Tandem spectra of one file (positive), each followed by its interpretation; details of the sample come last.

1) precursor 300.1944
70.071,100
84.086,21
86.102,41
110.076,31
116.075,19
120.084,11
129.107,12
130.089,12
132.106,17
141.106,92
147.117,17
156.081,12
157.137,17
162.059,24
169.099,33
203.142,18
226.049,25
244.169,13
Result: Tentative composition C14H26N3O4+. This scan alone may not settle the call. Some main peaks are unassigned, so the spectrum may be mixed. It comes off at 2.7 min.

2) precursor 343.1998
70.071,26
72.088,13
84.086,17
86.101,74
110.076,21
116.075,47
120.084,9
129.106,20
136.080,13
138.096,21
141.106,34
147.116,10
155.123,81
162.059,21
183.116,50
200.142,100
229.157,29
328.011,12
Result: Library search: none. Formula: undetermined. It comes off at 2.8 min.

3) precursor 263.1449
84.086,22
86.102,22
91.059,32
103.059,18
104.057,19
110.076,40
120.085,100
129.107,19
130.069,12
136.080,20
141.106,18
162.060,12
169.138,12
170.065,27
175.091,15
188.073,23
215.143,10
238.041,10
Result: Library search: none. Formula: undetermined. Mass differences fit CH4S to 215.143. It comes off at 2.8 min.

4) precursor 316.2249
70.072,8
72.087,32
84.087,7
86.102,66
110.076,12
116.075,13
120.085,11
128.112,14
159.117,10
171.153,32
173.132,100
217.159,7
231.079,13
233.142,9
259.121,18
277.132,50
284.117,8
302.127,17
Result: Tentative composition C15H30N3O4+. This scan alone may not settle the call. Some main peaks are unassigned, so the spectrum may be mixed. It comes off at 2.8 min.

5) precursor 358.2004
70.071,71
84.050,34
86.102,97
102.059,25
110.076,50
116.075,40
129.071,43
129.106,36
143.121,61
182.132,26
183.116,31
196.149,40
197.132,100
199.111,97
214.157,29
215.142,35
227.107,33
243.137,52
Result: Tentative composition C16H28N3O6+. This scan alone may not settle the call. Some main peaks are unassigned, so the spectrum may be mixed. It comes off at 2.8 min.

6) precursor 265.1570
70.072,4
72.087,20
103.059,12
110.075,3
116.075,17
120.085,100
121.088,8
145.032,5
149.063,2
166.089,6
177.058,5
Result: Likely formula C14H20N2O3 ([M+H]+, ion C14H21N2O3+). Some main peaks are unassigned, so the spectrum may be mixed. It comes off at 2.8 min.

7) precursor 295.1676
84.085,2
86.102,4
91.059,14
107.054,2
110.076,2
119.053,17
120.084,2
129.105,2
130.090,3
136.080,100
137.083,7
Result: Tentative composition C15H23N2O4+. This scan alone may not settle the call. Some main peaks are unassigned, so the spectrum may be mixed. It comes off at 2.9 min.

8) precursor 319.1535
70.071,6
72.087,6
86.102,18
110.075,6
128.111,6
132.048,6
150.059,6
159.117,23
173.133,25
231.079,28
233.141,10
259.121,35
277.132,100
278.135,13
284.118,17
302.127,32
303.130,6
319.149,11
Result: Tentative composition C18H23O5+. The call may need more than this one scan. Some main peaks are unassigned, so the spectrum may be mixed. It comes off at 2.9 min.

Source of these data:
Species: Mus musculus
MS platform: impact
Sample: latitude and longitude as deposited: 32.84 N, 117.26 W; material: feces; method: LC-MS C18 positive ESI, maXis Impact; infection phase: pre; extract: 50% methanol; time: day 0 post-infection; treatment: Trypanosoma cruzi infection (CL+Luc); health: Chagas disease (infected)
